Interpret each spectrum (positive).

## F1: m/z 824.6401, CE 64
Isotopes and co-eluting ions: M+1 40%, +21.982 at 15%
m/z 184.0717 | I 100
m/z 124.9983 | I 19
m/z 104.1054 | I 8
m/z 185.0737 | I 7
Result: A weak lead: PC O-40:5, C48H88NO7P, [M+H]+. What was isolated is the M+2 isotope of that ion. Confidence 0.54. tR 76 s.

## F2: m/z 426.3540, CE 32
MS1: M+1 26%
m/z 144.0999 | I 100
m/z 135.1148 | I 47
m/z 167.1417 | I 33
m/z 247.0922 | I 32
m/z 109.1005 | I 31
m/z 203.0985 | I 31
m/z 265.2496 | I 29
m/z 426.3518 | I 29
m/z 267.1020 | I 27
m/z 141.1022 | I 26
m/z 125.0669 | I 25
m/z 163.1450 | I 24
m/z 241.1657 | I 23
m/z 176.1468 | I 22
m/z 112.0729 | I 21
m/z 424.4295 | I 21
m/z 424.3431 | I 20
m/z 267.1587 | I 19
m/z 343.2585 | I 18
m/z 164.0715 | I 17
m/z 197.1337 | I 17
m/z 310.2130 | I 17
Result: Ion formula probably C25H48NO4+. tR 94 s.

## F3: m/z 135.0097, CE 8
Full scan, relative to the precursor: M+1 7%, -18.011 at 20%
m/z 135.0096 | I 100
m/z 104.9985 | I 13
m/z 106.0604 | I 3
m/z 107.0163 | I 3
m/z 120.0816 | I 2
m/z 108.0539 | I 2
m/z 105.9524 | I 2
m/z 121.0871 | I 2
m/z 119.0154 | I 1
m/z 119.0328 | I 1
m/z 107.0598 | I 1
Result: Losses from the precursor: CH2O to 104.9985. No confident formula. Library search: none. tR 46 s.

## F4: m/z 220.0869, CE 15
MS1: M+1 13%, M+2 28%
m/z 220.0864 | I 100 | assignment C13H15ClN+ (precursor)
m/z 163.0300 | I 36 | assignment C10H8Cl+
m/z 152.0244 | I 9 | assignment C8H7ClN+
m/z 156.0914 | I 8 | assignment C12H12+•
m/z 185.1163 | I 7
m/z 153.0703 | I 6
m/z 149.0132 | I 6 | assignment C9H6Cl+
m/z 125.0129 | I 6
m/z 127.0531 | I 4 | assignment C10H7+
m/z 128.0607 | I 4
m/z 191.0592 | I 3
m/z 150.0174 | I 3
m/z 148.1082 | I 2
m/z 164.0314 | I 2
m/z 159.1090 | I 2
m/z 150.1279 | I 2
m/z 126.0136 | I 2
m/z 127.0102 | I 2
m/z 189.0433 | I 2
m/z 165.0419 | I 2
m/z 192.0546 | I 2
m/z 157.0905 | I 2
Result: Likely Ketamine, CNC1(c2ccccc2Cl)CCCCC1=O (C13H16ClNO, [M+H-H2O]+). Class: Benzene and substituted derivatives. Another ion of the same compound would help confirm this. Confidence 0.84. tR 65 s.

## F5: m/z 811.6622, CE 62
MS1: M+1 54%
m/z 184.0718 | I 100 | assignment C5H15NO4P+
m/z 124.9984 | I 19 | assignment C2H6O4P+
m/z 185.0756 | I 4
Result: A weak lead: SM 42:3;O2, C47H91N2O6P, [M+H]+. Confidence 0.57. tR 116 s.

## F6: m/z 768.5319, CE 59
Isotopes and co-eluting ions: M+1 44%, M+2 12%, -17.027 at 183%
m/z 376.2563 | I 100 | assignment C21H34N3O3+
m/z 102.0898 | I 26 | assignment C5H12NO+
m/z 121.0636 | I 9 | assignment C8H9O+
m/z 128.1040 | I 7
m/z 302.1848 | I 7
m/z 202.1055 | I 6 | assignment C9H16NO4+
m/z 123.1180 | I 6
m/z 119.0838 | I 5 | assignment C9H11+
m/z 256.2576 | I 5
m/z 209.1268 | I 4
m/z 766.4410 | I 4
m/z 166.1570 | I 4
m/z 109.0982 | I 3
m/z 491.0039 | I 3
m/z 293.1838 | I 3
m/z 374.2314 | I 3
m/z 385.2721 | I 3
m/z 266.1125 | I 2
m/z 184.1727 | I 2
m/z 358.2397 | I 2
m/z 135.0786 | I 2
m/z 306.2081 | I 2
Result: Tentatively CC(C)(C)C(=O)Nc1cc(NC(=O)C(C)(C)C)cc(NC(=O)C(C)(C)C)c1 (C21H33N3O3, [2M+NH4]+). Class: Benzene and substituted derivatives. Another ion of the same compound would help confirm this. Confidence 0.65. tR 66 s.

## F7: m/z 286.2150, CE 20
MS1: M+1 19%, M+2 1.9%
m/z 218.1522 | I 100 | assignment C14H20NO+ (*N1CCC2(C)c3cc(O)ccc3CC1C2C)
m/z 286.2142 | I 62 | assignment C19H28NO+ (precursor)
m/z 201.0528 | I 34
m/z 175.1103 | I 23 | assignment C12H15O+
m/z 106.0848 | I 21
m/z 159.0783 | I 14 | assignment C11H11O+
m/z 173.0927 | I 12
m/z 216.1363 | I 11 | assignment C14H18NO+ (*N1CCC2(C)c3cc(O)ccc3CC1C2C)
m/z 135.0431 | I 11
m/z 219.1530 | I 8
m/z 115.0526 | I 6 | assignment C9H7+
m/z 145.0638 | I 4 | assignment C10H9O+
m/z 171.0458 | I 3
m/z 270.2763 | I 3
m/z 201.1244 | I 3
m/z 174.0640 | I 2
m/z 143.0484 | I 2
Result: Likely Pentazocine, CC(C)=CCN1CCC2(C)c3cc(O)ccc3CC1C2C (C19H27NO, [M+H]+). A better scan would help confirm this. Confidence 0.70. tR 68 s.
Candidates for C19H27NO [M+H]+, with the chance of each: Pentazocine, CC(C)=CCN1CCC2(C)c3cc(O)ccc3CC1C2C, p=0.70; CC(C)=CCN1CCC2(C)c3cc(O)ccc3CCC2C1, p=0.03; CC(C)=CCN1CC(C)C2(C)CC1Cc1ccc(O)cc12, p=0.03; not listed, p=0.24

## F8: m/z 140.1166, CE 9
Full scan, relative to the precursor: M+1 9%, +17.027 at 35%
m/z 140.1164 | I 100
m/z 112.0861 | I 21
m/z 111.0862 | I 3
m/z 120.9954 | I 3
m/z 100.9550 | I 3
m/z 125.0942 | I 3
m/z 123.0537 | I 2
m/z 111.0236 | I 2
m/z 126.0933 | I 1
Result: Losses from the precursor: C2H4 to 112.0861. By mass alone: 112.0861 C5H10N3+. Formula candidates: C7H14N3+ 0.16. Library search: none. tR 18 s.

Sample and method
Species: Homo sapiens
MS platform: Agilent 6550 QTOF
Material: follicular fluid
Method: HILIC positive mode
This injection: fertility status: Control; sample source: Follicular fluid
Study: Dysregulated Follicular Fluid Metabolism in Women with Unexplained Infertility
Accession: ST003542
